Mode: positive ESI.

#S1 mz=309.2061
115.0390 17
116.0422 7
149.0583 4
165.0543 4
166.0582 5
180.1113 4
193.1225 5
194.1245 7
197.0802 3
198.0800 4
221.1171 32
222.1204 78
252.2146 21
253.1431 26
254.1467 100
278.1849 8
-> Composition C18H29O4+; not identified further. This scan alone may not settle the call. Much of the strong signal is not assigned to this ion. Retention 11.7 min.

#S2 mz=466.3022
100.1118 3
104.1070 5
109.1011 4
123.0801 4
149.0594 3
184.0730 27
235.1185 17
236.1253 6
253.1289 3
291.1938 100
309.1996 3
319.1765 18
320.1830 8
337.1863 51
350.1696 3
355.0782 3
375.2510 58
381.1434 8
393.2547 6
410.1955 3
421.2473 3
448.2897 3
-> Not annotated. Retention 11.7 min.

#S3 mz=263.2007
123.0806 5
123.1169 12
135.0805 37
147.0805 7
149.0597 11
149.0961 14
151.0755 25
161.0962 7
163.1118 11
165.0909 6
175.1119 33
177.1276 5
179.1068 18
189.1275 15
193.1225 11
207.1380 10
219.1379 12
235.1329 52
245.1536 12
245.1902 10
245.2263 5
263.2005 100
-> Tentative composition C17H27O2+. Retention 11.8 min.
Annotated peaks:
  m/z 123.0806 C8H11O+
  m/z 123.1169 C9H15+
  m/z 135.0805 C9H11O+
  m/z 147.0805 C10H11O+
  m/z 149.0597 C9H9O2+
  m/z 149.0961 C10H13O+
  m/z 151.0755 C9H11O2+
  m/z 161.0962 C11H13O+
  m/z 163.1118 C11H15O+
  m/z 165.0909 C10H13O2+ loss of C7H14
  m/z 175.1119 C12H15O+ loss of C5H12O
  m/z 177.1276 C12H17O+ loss of C5H10O
  m/z 179.1068 C11H15O2+ loss of C6H12
  m/z 189.1275 C13H17O+ loss of C4H10O
  m/z 193.1225 C12H17O2+ loss of C5H10
  m/z 207.1380 C13H19O2+ loss of C4H8
  m/z 219.1379 C14H19O2+ loss of C3H8
  m/z 245.1902 C17H25O+ loss of H2O
  m/z 263.2005 C17H27O2+ precursor

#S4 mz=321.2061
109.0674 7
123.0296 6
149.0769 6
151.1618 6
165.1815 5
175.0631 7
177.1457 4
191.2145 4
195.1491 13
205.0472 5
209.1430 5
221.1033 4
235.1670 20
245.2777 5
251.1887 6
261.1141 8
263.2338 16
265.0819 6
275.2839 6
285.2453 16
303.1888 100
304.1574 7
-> Tentative composition C19H29O4+. Much of the strong signal is not assigned to this ion. Retention 11.9 min.

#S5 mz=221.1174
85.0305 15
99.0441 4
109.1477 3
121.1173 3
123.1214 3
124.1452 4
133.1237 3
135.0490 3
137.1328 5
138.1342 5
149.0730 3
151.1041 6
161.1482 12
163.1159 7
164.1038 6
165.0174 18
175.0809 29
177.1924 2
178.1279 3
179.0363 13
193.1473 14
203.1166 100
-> Composition C13H17O3+; not identified further. This scan alone may not settle the call. Much of the strong signal is not assigned to this ion. Retention 11.9 min.

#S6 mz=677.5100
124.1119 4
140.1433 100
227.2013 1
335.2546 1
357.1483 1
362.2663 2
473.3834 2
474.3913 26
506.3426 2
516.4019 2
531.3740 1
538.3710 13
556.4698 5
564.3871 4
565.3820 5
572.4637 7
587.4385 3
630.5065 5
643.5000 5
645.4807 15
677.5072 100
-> Tentative composition C37H74O8P+. This scan alone may not settle the call. Retention 12.0 min.

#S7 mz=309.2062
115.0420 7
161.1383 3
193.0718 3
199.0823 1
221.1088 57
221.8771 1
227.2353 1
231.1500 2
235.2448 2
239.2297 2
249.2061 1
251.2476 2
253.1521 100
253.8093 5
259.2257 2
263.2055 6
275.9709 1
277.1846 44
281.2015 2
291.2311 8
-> Composition C18H29O4+; not identified further. This scan alone may not settle the call. Much of the strong signal is not assigned to this ion. Retention 12.0 min.

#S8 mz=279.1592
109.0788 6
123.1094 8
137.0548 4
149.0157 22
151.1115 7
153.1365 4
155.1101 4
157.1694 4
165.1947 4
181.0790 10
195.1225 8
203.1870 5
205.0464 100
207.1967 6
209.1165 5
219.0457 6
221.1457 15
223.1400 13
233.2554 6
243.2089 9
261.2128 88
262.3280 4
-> Composition C16H23O4+; not identified further. This scan alone may not settle the call. Much of the strong signal is not assigned to this ion. Retention 12.0 min.

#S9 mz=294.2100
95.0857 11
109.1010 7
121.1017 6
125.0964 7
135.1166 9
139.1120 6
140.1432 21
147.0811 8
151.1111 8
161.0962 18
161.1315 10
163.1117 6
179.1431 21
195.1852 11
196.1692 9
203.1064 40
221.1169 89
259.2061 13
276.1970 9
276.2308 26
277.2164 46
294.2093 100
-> Not annotated. Retention 12.0 min.

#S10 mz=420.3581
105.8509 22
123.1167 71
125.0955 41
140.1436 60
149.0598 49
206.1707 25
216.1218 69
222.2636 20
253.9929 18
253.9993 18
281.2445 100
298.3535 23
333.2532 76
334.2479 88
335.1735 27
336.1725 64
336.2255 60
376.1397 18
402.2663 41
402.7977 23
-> By mass alone: 140.1436 C9H18N+, 123.1167 C9H15+. Candidate ion formulas, none certain: C25H46N3O2+ (score 0.15, explains 45%). Retention 12.1 min.

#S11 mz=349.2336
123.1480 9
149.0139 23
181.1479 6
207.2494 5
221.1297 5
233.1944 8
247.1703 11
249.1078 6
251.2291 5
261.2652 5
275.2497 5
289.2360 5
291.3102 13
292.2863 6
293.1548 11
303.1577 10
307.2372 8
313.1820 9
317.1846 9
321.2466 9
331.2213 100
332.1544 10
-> Candidate ion formulas, none certain: C16H33N2O6+ (score 0.45, explains 31%). Retention 12.1 min.

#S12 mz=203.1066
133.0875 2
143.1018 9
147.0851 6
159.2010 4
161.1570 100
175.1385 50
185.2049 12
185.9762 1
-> Composition C13H15O2+; not identified further. This scan alone may not settle the call. Much of the strong signal is not assigned to this ion. Retention 12.1 min.

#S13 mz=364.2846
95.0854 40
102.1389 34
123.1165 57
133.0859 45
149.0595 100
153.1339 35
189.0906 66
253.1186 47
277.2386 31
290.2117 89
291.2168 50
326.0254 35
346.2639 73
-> Tentative composition C22H38NO3+. Retention 12.2 min.
Annotated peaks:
  m/z 95.0854 C7H11+
  m/z 123.1165 C9H15+
  m/z 149.0595 C9H9O2+
  m/z 189.0906 C12H13O2+
  m/z 277.2386 C18H31NO+•
  m/z 290.2117 C18H28NO2+ loss of C4H10O

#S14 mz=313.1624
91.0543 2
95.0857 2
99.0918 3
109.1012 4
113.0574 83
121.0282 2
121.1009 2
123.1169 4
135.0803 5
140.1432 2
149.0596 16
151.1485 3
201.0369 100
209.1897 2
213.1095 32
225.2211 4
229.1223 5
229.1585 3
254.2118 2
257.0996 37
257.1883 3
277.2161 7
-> C14H26NaO6+; most likely C14H26O6 as [M+Na]+. No structure assigned. Retention 12.3 min.
Ranked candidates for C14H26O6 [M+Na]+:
  CC(C)(C)OC(=O)OCCCCOC(=O)OC(C)(C)C (in silico) 14%
  none of these 86%
Annotated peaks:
  m/z 113.0574 C4H10NaO2+
  m/z 135.0803 C9H11O+
  m/z 149.0596 C9H9O2+
  m/z 201.0369 C6H10NaO6+
  m/z 213.1095 C9H18NaO4+
  m/z 257.0996 C10H18NaO6+ loss of C4H8

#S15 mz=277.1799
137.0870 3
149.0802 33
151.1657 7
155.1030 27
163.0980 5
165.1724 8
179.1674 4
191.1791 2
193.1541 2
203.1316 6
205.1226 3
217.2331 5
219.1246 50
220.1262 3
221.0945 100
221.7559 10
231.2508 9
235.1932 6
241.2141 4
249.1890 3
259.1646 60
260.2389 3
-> Composition C17H25O3+; not identified further. This scan alone may not settle the call. Much of the strong signal is not assigned to this ion. Retention 12.3 min.

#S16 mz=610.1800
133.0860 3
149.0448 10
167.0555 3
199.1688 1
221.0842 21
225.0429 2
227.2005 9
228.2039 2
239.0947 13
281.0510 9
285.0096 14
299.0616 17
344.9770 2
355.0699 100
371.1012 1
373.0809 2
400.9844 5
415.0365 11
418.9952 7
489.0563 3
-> Reads as siloxane background ion. Retention 12.4 min.

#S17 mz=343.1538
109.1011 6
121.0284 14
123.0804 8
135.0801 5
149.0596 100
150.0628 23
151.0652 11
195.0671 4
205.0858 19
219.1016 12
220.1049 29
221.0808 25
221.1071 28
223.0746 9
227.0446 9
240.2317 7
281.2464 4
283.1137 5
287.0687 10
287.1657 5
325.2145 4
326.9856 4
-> Probably not a sample metabolite as such: calcium adduct ion, CaC14H27N2O5+. Retention 12.5 min.

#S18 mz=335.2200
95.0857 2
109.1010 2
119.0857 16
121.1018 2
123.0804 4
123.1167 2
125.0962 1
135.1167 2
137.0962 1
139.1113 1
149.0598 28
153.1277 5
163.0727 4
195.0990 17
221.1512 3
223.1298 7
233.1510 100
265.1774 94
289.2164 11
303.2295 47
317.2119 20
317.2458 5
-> Tentative composition C20H31O4+. The call may need more than this one scan. Retention 12.5 min.

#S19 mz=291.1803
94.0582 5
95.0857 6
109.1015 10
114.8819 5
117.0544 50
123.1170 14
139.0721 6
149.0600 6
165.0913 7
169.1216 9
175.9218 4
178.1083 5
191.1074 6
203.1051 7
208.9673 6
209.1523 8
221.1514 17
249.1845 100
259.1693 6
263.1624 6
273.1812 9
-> Tentative composition C14H27O6+. This ion alone may not settle the call. Retention 12.5 min.

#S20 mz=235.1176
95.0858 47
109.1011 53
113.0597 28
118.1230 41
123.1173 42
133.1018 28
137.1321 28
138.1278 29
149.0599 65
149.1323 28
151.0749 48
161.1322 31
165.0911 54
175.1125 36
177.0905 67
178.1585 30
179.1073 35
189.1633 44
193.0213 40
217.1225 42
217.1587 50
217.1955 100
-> By mass alone: 133.1018 C10H13+, 123.1173 C9H15+, 95.0858 C7H11+. Retention 12.5 min.

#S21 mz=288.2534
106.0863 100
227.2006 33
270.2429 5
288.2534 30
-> Likely Lauryl diethanolamide, CCCCCCCCCCCC(=O)N(CCO)CCO or a close isomer (C16H33NO3, [M+H]+). Class: Fatty Acyls. Retention 12.6 min.
Ranked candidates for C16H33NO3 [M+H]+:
  Lauryl diethanolamide, CCCCCCCCCCCC(=O)N(CCO)CCO 87%
  none of these 13%
Annotated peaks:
  m/z 106.0863 C4H12NO2+
  m/z 227.2006 C14H27O2+ loss of C2H7NO
  m/z 270.2429 C16H32NO2+ loss of H2O
  m/z 288.2534 C16H34NO3+ precursor

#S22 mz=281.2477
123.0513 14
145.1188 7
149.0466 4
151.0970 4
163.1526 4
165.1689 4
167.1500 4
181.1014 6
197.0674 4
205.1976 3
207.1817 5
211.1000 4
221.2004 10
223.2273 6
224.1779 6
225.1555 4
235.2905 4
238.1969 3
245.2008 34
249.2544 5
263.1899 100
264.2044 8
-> Composition C18H33O2+; not identified further. This scan alone may not settle the call. Much of the strong signal is not assigned to this ion. Retention 12.7 min.

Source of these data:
Organism: Homo sapiens
Mass spectrometer: LTQ Orbitrap Velos
Study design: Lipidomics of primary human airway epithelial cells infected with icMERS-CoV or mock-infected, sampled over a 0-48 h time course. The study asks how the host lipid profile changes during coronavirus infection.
Time: 0 h
Material: primary human airway epithelial cells
Treatment: icMERS-CoV infection
Method: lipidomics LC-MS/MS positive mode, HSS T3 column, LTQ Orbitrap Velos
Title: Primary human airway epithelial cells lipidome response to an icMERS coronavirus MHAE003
